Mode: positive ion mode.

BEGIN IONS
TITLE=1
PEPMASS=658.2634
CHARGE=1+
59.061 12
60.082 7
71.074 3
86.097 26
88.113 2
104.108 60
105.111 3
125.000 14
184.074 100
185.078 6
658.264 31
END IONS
Fragments with one fitting formula: 104.108 C5H14NO+, 86.097 C5H12N+, 60.082 C3H10N+, 59.061 C2H7N2+. Commonly read as 104.108 (choline), though other structures fit. No confident formula. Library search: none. Retention 173 s.

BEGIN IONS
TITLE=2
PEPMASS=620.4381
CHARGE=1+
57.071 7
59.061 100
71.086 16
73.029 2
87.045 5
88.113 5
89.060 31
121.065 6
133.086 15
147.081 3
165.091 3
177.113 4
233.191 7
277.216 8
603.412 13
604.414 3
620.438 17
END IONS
Composition C32H62NO10+; not identified further. Much of the strong signal is not assigned to this ion. Retention 173 s.

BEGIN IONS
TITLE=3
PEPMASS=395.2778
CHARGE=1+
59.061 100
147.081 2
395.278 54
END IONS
Composition C21H40NaO5+; not identified further. Another ion of the same compound would help confirm this. Much of the strong signal is not assigned to this ion. Retention 173 s.

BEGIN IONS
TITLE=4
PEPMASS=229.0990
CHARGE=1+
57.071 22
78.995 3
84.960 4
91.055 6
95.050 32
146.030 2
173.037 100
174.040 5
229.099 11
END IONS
C11H18O3P+; most likely C11H17O3P as [M+H]+. No structure assigned. Retention 174 s.
Structure candidates for C11H17O3P [M+H]+, most likely first: (4-tert-butylphenoxy)-methylphosphinic acid, CC(C)(C)c1ccc(OP(C)(=O)O)cc1, p=10%; [butoxy(methyl)phosphoryl]oxybenzene, CCCCOP(C)(=O)Oc1ccccc1, p=5%; other, p=85%
Fragment ions: m/z 229.099 precursor; m/z 173.037 C7H10O3P+; m/z 91.055 C7H7+; m/z 57.071 C4H9+

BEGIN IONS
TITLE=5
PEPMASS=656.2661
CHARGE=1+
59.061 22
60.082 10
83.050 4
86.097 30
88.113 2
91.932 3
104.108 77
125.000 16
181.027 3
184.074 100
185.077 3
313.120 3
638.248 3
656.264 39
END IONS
Fragments with one fitting formula: 104.108 C5H14NO+, 86.097 C5H12N+, 60.082 C3H10N+, 59.061 C2H7N2+. Commonly read as 104.108 (choline), though other structures fit. No confident formula. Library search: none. Retention 175 s.

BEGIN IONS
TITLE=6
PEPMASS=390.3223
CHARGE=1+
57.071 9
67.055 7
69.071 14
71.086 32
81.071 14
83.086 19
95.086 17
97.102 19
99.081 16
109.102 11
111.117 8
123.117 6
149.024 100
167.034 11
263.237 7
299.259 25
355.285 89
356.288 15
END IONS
C21H44NO5+; most likely C21H40O5 as [M+NH4]+. No structure assigned. Retention 178 s.
Fragment ions: m/z 355.285 C21H39O4+; m/z 299.259 C18H35O3+; m/z 263.237 C18H31O+; m/z 123.117 C9H15+; m/z 111.117 C8H15+; m/z 109.102 C8H13+; m/z 99.081 C6H11O+; m/z 97.102 C7H13+; m/z 95.086 C7H11+; m/z 83.086 C6H11+; m/z 81.071 C6H9+; m/z 71.086 C5H11+; m/z 69.071 C5H9+; m/z 67.055 C5H7+; m/z 57.071 C4H9+

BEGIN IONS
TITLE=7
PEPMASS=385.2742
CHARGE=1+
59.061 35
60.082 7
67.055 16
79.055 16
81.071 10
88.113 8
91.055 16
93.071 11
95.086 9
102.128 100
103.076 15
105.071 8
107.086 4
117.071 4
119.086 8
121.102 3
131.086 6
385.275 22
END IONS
Fragments with one fitting formula: 131.086 C10H11+, 119.086 C9H11+, 105.071 C8H9+, 102.128 C6H16N+, 95.086 C7H11+, 93.071 C7H9+, 91.055 C7H7+, 88.113 C5H14N+, 81.071 C6H9+, 79.055 C6H7+, 67.055 C5H7+, 60.082 C3H10N+, 59.061 C2H7N2+. Commonly read as 91.055 (benzyl or tropylium), though other structures fit. No confident formula. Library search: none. Retention 178 s.

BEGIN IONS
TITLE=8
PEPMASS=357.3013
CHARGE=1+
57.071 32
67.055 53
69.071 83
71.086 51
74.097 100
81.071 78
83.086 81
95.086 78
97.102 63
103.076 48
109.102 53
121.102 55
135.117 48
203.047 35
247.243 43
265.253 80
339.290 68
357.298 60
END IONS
Fragments with one fitting formula: 121.102 C9H13+, 109.102 C8H13+, 97.102 C7H13+, 95.086 C7H11+, 83.086 C6H11+, 81.071 C6H9+, 74.097 C4H12N+, 71.086 C5H11+, 69.071 C5H9+, 67.055 C5H7+, 57.071 C4H9+. No confident formula. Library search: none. Retention 178 s.

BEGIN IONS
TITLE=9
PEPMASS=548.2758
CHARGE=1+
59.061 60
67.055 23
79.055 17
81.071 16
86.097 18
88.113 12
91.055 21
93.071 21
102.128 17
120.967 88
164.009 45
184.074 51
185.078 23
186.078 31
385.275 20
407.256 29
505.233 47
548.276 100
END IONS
Composition C27H44NNaO7P+; not identified further. Likely class: Glycerophospholipids. Retention 178 s.
Fragment ions: m/z 548.276 precursor; m/z 505.233 C25H39NaO7P+; m/z 186.078 C8H12NO4+; m/z 164.009 C2H8NNaO4P+; m/z 102.128 C6H16N+; m/z 93.071 C7H9+; m/z 91.055 C7H7+; m/z 88.113 C5H14N+; m/z 86.097 C5H12N+; m/z 81.071 C6H9+; m/z 79.055 C6H7+; m/z 67.055 C5H7+

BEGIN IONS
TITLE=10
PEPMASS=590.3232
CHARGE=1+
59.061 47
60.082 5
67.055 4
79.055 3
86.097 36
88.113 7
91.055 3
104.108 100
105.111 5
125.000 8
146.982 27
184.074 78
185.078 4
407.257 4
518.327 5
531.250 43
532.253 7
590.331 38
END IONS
Tentatively the lipid LPC 22:6 (C30H50NO7P, [M+Na]+). Retention 179 s.
Fragment ions: m/z 590.331 precursor; m/z 531.250 C27H41NaO7P+; m/z 146.982 C2H5NaO4P+; m/z 104.108 C5H14NO+; m/z 88.113 C5H14N+; m/z 86.097 C5H12N+; m/z 60.082 C3H10N+

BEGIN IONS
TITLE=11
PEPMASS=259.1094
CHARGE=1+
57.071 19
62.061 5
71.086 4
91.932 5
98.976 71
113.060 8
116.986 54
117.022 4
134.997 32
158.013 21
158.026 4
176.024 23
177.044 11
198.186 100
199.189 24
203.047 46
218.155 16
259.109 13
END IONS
Tentative composition C12H20O4P+. Much of the strong signal is not assigned to this ion. Retention 179 s.

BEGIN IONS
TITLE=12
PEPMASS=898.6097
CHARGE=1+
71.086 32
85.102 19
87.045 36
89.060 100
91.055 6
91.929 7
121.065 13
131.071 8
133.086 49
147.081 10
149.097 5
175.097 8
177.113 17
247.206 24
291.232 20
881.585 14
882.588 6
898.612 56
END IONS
[M+NH4]+ of C45H84O16; a weak lead is CCCCCCCCCc1ccc(OCCOCCOCCOCCOCCOCCOCCOCCOCCOCCOCCOCCOCCOCCOCCO)cc1 or something close to it. Retention 180 s.
Structure candidates for C45H84O16 [M+NH4]+, most likely first: CCCCCCCCCc1ccc(OCCOCCOCCOCCOCCOCCOCCOCCOCCOCCOCCOCCOCCOCCOCCO)cc1, p=39%; CCC(C)CCC(CC)c1ccc(OCCOCCOCCOCCOCCOCCOCCOCCOCCOCCOCCOCCOCCOCCOCCO)cc1, p=4%; other, p=57%
Fragment ions: m/z 898.612 precursor; m/z 881.585 C45H85O16+; m/z 291.232 C19H31O2+; m/z 247.206 C17H27O+; m/z 177.113 C8H17O4+; m/z 175.097 C8H15O4+; m/z 149.097 C10H13O+; m/z 147.081 C10H11O+; m/z 133.086 C6H13O3+; m/z 131.071 C6H11O3+; m/z 121.065 C8H9O+; m/z 91.055 C7H7+; m/z 89.060 C4H9O2+; m/z 87.045 C4H7O2+; m/z 85.102 C6H13+; m/z 71.086 C5H11+

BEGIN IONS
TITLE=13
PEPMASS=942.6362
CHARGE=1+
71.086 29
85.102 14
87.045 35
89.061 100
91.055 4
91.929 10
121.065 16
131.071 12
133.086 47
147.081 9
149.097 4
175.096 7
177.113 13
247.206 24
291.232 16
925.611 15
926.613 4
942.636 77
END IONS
[M+NH4]+ of C47H88O17; a weak lead is CCCCCCCCCc1ccc(OCCOCCOCCOCCOCCOCCOCCOCCOCCOCCOCCOCCOCCOCCOCCOCCO)cc1 or something close to it. Retention 180 s.
Structure candidates for C47H88O17 [M+NH4]+, most likely first: CCCCCCCCCc1ccc(OCCOCCOCCOCCOCCOCCOCCOCCOCCOCCOCCOCCOCCOCCOCCOCCO)cc1, p=37%; CCCCCCC(C)(C)c1ccc(OCCOCCOCCOCCOCCOCCOCCOCCOCCOCCOCCOCCOCCOCCOCCOCCO)cc1, p=7%; CCCCCC(C)(CC)c1ccc(OCCOCCOCCOCCOCCOCCOCCOCCOCCOCCOCCOCCOCCOCCOCCOCCO)cc1, p=6%; CCCC(C)(CC(C)C)c1ccc(OCCOCCOCCOCCOCCOCCOCCOCCOCCOCCOCCOCCOCCOCCOCCOCCO)cc1, p=6%; other, p=44%
Fragment ions: m/z 942.636 precursor; m/z 925.611 C47H89O17+; m/z 291.232 C19H31O2+; m/z 247.206 C17H27O+; m/z 177.113 C8H17O4+; m/z 175.096 C8H15O4+; m/z 149.097 C10H13O+; m/z 147.081 C10H11O+; m/z 133.086 C6H13O3+; m/z 131.071 C6H11O3+; m/z 121.065 C8H9O+; m/z 91.055 C7H7+; m/z 89.061 C4H9O2+; m/z 87.045 C4H7O2+; m/z 85.102 C6H13+; m/z 71.086 C5H11+

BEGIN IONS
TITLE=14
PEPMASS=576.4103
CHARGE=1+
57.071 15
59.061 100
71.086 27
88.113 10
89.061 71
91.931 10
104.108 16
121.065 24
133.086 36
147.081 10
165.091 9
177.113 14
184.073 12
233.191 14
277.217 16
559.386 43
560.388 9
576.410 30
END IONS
Composition C30H58NO9+; not identified further. Retention 180 s.
Fragment ions: m/z 576.410 precursor; m/z 559.386 C30H55O9+; m/z 277.217 C18H29O2+; m/z 233.191 C16H25O+; m/z 177.113 C8H17O4+; m/z 165.091 C10H13O2+; m/z 147.081 C10H11O+; m/z 133.086 C6H13O3+; m/z 121.065 C8H9O+; m/z 89.061 C4H9O2+; m/z 71.086 C5H11+; m/z 57.071 C4H9+

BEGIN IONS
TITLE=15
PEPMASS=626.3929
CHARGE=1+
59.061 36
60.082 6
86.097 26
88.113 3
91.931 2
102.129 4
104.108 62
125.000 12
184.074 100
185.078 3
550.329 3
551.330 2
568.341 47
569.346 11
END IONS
Fragments with one fitting formula: 104.108 C5H14NO+, 86.097 C5H12N+, 60.082 C3H10N+, 59.061 C2H7N2+. Commonly read as 104.108 (choline), though other structures fit. No confident formula. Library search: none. Retention 180 s.

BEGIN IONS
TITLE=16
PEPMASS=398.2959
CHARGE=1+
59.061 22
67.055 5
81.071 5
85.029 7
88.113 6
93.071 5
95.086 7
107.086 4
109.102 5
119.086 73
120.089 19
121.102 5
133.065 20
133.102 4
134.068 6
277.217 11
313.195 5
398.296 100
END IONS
Fragments with one fitting formula: 133.102 C10H13+, 121.102 C9H13+, 119.086 C9H11+, 109.102 C8H13+, 107.086 C8H11+, 95.086 C7H11+, 93.071 C7H9+, 88.113 C5H14N+, 85.029 C4H5O2+, 81.071 C6H9+, 67.055 C5H7+, 59.061 C2H7N2+. No confident formula. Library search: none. Retention 180 s.

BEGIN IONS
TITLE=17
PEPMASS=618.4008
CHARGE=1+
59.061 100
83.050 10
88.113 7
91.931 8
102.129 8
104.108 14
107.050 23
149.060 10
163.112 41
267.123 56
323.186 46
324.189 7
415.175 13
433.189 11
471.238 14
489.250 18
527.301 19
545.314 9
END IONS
C35H56NO8+; most likely C35H52O8 as [M+NH4]+. No structure assigned. Retention 181 s.
Structure candidates for C35H52O8 [M+NH4]+, most likely first: CC(C)(C)c1cc(CCC(=O)OCC(CO)(CO)COC(=O)CCc2cc(C(C)(C)C)c(O)c(C(C)(C)C)c2)ccc1O (in silico), p=13%; other, p=87%
Fragment ions: m/z 545.314 C31H45O8+; m/z 489.250 C27H37O8+; m/z 433.189 C23H29O8+; m/z 323.186 C18H27O5+; m/z 267.123 C14H19O5+; m/z 163.112 C11H15O+; m/z 149.060 C9H9O2+; m/z 107.050 C7H7O+; m/z 83.050 C5H7O+

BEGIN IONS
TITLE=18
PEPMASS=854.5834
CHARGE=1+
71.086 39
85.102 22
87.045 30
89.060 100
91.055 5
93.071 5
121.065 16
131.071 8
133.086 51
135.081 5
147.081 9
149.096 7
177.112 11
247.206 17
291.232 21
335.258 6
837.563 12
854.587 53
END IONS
[M+NH4]+ of C43H80O15; a weak lead is CCCCCCCCCc1ccc(OCCOCCOCCOCCOCCOCCOCCOCCOCCOCCOCCOCCOCCOCCO)cc1 or something close to it. Retention 181 s.
Structure candidates for C43H80O15 [M+NH4]+, most likely first: CCCCCCCCCc1ccc(OCCOCCOCCOCCOCCOCCOCCOCCOCCOCCOCCOCCOCCOCCO)cc1, p=33%; CCC(C)CCC(CC)c1ccc(OCCOCCOCCOCCOCCOCCOCCOCCOCCOCCOCCOCCOCCOCCO)cc1, p=6%; CCCCCCC(C)(C)c1ccc(OCCOCCOCCOCCOCCOCCOCCOCCOCCOCCOCCOCCOCCOCCO)cc1, p=4%; other, p=57%
Fragment ions: m/z 854.587 precursor; m/z 837.563 C43H81O15+; m/z 335.258 C21H35O3+; m/z 291.232 C19H31O2+; m/z 247.206 C17H27O+; m/z 177.112 C8H17O4+; m/z 149.096 C10H13O+; m/z 147.081 C10H11O+; m/z 135.081 C9H11O+; m/z 133.086 C6H13O3+; m/z 131.071 C6H11O3+; m/z 121.065 C8H9O+; m/z 93.071 C7H9+; m/z 91.055 C7H7+; m/z 89.060 C4H9O2+; m/z 87.045 C4H7O2+; m/z 85.102 C6H13+; m/z 71.086 C5H11+

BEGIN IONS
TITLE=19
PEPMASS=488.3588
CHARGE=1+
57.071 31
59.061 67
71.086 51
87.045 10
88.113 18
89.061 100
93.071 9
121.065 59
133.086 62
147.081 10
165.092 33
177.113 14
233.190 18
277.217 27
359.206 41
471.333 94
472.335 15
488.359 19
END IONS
[M+NH4]+ of C26H46O7, probably CC(C)(C)CC(C)(C)c1ccc(OCCOCCOCCOCCOCCOCCO)cc1. Retention 182 s.
Structure candidates for C26H46O7 [M+NH4]+, most likely first: CC(C)(C)CC(C)(C)c1ccc(OCCOCCOCCOCCOCCOCCO)cc1, p=77%; other, p=23%
Fragment ions: m/z 488.359 precursor; m/z 471.333 C26H47O7+; m/z 359.206 C18H31O7+ (*c1ccc(OCCOCCOCCOCCOCCOCCO)cc1); m/z 233.190 C16H25O+ (*CCOc1ccc(C(C)(C)CC(C)(C)C)cc1); m/z 165.092 C10H13O2+; m/z 147.081 C10H11O+; m/z 121.065 C8H9O+; m/z 93.071 C7H9+; m/z 87.045 C4H7O2+; m/z 71.086 C5H11+ (*CC(C)(C)C); m/z 57.071 C4H9+ (*C(C)(C)C)

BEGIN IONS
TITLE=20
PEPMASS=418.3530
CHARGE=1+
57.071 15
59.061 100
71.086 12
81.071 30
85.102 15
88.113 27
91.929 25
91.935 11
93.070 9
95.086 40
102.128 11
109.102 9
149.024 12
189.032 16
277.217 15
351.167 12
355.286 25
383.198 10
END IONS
Tentative composition C23H48NO5+. Retention 182 s.

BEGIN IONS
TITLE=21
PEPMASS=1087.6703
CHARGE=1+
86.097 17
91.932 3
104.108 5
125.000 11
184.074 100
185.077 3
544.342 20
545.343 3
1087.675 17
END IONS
Tentative composition C56H101N2O14P2+. Likely class: Glycerophospholipids. Retention 182 s.
Fragment ions: m/z 1087.675 precursor; m/z 125.000 C2H6O4P+; m/z 104.108 C5H14NO+; m/z 86.097 C5H12N+

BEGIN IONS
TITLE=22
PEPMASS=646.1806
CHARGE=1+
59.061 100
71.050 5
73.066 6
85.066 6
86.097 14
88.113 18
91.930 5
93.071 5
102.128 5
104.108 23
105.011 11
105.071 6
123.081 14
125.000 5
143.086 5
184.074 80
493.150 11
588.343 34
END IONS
Fragments with one fitting formula: 105.071 C8H9+, 104.108 C5H14NO+, 102.128 C6H16N+, 88.113 C5H14N+, 86.097 C5H12N+, 59.061 C2H7N2+. Commonly read as 104.108 (choline), though other structures fit. No confident formula. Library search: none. Retention 182 s.

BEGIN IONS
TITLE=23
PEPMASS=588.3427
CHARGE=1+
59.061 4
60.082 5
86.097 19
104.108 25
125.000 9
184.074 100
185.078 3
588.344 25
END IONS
Fragments with one fitting formula: 104.108 C5H14NO+, 86.097 C5H12N+. Commonly read as 104.108 (choline), though other structures fit. Candidate ion formulas, none certain: C35H46N3O5+, score 0.11. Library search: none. Retention 183 s.

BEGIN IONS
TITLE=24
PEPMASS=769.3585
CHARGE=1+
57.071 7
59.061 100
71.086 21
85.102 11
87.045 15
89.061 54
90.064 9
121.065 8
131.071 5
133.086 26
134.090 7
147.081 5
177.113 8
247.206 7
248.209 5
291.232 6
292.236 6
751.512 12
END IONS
Tentative composition C39H50N6NaO9+. This spectrum alone may not be enough to confirm it. Retention 183 s.
Fragment ions: m/z 147.081 C10H11O+; m/z 131.071 C6H11O3+; m/z 121.065 C8H9O+; m/z 87.045 C4H7O2+; m/z 85.102 C6H13+; m/z 71.086 C5H11+; m/z 59.061 C2H7N2+; m/z 57.071 C4H9+

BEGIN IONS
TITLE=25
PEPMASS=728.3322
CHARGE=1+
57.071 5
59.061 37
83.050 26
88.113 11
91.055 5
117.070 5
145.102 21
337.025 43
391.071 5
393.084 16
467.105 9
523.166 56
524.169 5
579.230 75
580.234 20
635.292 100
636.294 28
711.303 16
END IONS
Fragments with one fitting formula: 145.102 C11H13+, 117.070 C9H9+, 88.113 C5H14N+, 59.061 C2H7N2+, 57.071 C4H9+. Candidate ion formulas, none certain: C44H46N3O7+, score 0.10. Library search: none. Retention 183 s.

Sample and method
Source: Homo sapiens
Mass spectrometer: Q-Exactive
Study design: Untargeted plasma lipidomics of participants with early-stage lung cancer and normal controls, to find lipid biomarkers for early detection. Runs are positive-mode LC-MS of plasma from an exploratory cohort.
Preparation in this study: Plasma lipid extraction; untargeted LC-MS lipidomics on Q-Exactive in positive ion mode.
Clinical group: early-stage lung cancer
Material: plasma
Method: positive mode LC-MS, Q-Exactive
Study: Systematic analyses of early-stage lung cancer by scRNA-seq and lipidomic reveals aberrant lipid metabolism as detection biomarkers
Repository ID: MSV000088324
